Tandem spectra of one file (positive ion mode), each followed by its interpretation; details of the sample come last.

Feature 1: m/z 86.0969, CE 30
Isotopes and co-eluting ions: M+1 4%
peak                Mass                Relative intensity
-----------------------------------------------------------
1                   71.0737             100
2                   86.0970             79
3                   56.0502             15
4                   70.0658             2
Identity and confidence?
Ion formula probably C5H12N+. Estimated probability 0.84. Eluted at 7.0 min.
Candidates, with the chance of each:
n,n,n-trimethylethenaminium, C=C[N+](C)(C)C as [M]+: 17%
diethyl(methanidylidene)azanium, [CH-]=[N+](CC)CC as [M+H]+: 7%
N-ethenyl-N-methylethanamine, C=CN(C)CC as [M+H]+: 3%
other: 73%

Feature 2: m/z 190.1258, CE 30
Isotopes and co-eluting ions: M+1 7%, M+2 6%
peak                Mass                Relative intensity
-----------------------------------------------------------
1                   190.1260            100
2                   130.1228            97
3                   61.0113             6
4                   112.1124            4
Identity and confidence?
Likely formula C9H19NOS ([M+H]+, ion C9H20NOS+). Estimated probability 0.81. Eluted at 7.0 min.
Candidates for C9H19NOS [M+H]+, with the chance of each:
N-(2-sulfanylethyl)heptanamide, CCCCCCC(=O)NCCS: 5%
CC(=O)CCCCCNCCS (in silico): 5%
other: 90%

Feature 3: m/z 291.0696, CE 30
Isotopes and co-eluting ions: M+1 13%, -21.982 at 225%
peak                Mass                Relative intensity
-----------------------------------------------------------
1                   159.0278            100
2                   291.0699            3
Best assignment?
[M+Na]+ of C10H12N4O5; best candidate, uncertain: Inosine, O=c1nc[nH]c2c1ncn2C1OC(CO)C(O)C1O. This ion alone may not settle the call. Estimated probability 0.69. Eluted at 7.0 min.

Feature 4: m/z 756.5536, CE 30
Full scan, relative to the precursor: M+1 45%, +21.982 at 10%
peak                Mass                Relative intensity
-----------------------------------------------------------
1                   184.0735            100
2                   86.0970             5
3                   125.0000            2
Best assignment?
Likely formula C42H78NO8P ([M+H]+, ion C42H79NO8P+). Likely class: Glycerophospholipids. Estimated probability 0.93. Eluted at 7.0 min.

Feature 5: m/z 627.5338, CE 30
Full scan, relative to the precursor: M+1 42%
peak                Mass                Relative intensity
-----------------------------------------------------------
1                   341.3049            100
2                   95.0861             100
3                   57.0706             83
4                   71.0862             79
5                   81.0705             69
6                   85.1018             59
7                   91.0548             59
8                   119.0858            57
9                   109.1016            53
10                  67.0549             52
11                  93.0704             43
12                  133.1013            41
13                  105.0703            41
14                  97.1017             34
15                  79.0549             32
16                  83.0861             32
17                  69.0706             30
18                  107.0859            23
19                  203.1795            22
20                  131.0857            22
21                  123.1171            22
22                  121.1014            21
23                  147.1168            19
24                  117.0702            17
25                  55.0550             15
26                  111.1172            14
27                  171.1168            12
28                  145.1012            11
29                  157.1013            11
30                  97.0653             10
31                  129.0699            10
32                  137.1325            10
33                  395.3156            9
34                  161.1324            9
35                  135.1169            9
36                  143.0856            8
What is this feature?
Ion formula probably C41H71O4+. Estimated probability 0.51. Eluted at 6.9 min.

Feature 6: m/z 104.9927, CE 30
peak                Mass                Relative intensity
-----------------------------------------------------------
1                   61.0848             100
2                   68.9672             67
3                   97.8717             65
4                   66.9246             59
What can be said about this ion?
Reads as inorganic or metal-containing ion. Estimated probability 0.65. The spectrum may be mixed. Eluted at 7.0 min.

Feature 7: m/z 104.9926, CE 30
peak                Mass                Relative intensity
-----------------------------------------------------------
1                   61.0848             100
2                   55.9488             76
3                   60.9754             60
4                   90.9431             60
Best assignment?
Reads as inorganic or metal-containing ion. Estimated probability 0.65. The spectrum may be mixed. Eluted at 7.1 min.

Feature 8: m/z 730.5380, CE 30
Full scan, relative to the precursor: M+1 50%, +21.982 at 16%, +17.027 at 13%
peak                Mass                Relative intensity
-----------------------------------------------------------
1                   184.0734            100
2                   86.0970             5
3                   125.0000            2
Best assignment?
Likely formula C40H76NO8P ([M+H]+, ion C40H77NO8P+). Estimated probability 0.81. Eluted at 7.0 min.

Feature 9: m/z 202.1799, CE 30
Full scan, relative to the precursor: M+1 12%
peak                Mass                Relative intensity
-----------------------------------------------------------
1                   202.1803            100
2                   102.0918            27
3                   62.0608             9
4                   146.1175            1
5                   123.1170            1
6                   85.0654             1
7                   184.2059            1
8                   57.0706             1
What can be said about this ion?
Likely 4-Hydroxy-1-(2-hydroxyethyl)-2,2,6,6-tetramethylpiperidine, CC1(C)CC(O)CC(C)(C)N1CCO (C11H23NO2, [M+H]+). Likely class: Piperidines. Estimated probability 0.78. Eluted at 7.0 min.
Candidates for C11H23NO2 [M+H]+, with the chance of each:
4-Hydroxy-1-(2-hydroxyethyl)-2,2,6,6-tetramethylpiperidine, CC1(C)CC(O)CC(C)(C)N1CCO: 78%
1-(2-hydroxyethyl)-2,2,5,6-tetramethylpiperidin-4-ol, CC1C(O)CC(C)(C)N(CCO)C1C: 4%
1-(2-hydroxyethyl)-2,2,5,5-tetramethylpiperidin-4-ol, CC1(C)CN(CCO)C(C)(C)CC1O: 4%
other: 14%

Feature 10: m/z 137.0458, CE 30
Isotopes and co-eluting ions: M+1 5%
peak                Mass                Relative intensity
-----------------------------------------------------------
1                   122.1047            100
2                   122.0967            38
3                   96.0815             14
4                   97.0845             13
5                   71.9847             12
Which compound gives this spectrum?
Ion formula probably C5H5N4O+. Much of the strong signal is not assigned to this ion. Eluted at 7.0 min.

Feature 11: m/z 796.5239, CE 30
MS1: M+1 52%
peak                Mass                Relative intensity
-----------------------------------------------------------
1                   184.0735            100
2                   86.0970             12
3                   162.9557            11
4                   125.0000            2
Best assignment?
Tentatively the lipid PC 34:2 (C42H80NO8P, [M+K]+). This ion alone may not settle the call. Estimated probability 0.59. Eluted at 7.0 min.

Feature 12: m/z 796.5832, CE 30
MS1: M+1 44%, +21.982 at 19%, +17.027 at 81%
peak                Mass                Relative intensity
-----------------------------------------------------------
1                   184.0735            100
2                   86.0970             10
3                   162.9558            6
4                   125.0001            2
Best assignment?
Ion formula probably C45H83NO8P+. Likely class: Glycerophospholipids. Estimated probability 0.88. Eluted at 7.0 min.

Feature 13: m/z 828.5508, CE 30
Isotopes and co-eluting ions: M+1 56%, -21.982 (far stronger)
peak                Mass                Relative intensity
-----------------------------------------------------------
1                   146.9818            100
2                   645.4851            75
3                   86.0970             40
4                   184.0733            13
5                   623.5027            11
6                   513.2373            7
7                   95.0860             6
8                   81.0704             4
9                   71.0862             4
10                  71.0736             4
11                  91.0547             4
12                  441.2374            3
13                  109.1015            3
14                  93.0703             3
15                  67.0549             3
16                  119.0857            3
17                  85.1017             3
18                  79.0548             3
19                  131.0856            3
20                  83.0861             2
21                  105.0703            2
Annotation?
Likely formula C46H80NO8P ([M+Na]+, ion C46H80NNaO8P+). Likely class: Glycerophospholipids. Estimated probability 0.88. Eluted at 7.0 min.

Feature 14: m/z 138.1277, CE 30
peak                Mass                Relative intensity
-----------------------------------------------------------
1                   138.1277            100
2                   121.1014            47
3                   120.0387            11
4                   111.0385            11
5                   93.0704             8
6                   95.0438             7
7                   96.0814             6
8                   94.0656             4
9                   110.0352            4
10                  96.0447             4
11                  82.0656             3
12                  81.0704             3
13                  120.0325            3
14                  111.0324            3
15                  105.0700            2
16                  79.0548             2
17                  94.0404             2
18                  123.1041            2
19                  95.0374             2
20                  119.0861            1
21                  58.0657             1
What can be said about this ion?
Ion formula probably C9H16N+. Estimated probability 0.78. The spectrum may be mixed. Eluted at 7.0 min.

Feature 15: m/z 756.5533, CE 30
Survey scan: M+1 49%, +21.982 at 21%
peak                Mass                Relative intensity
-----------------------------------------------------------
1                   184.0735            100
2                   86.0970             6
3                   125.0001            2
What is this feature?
Likely formula C42H78NO8P ([M+H]+, ion C42H79NO8P+). Likely class: Glycerophospholipids. Estimated probability 0.93. Eluted at 7.0 min.

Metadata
Species: Mus musculus
Acquired on: Thermo Q Exactive HF-X Orbitrap
Method: HILIC positive mode
Genotype: wild type
Material: Liver
Extract: acetonitrile/methanol/water 4/4/2
Treatment: fed (control)
Run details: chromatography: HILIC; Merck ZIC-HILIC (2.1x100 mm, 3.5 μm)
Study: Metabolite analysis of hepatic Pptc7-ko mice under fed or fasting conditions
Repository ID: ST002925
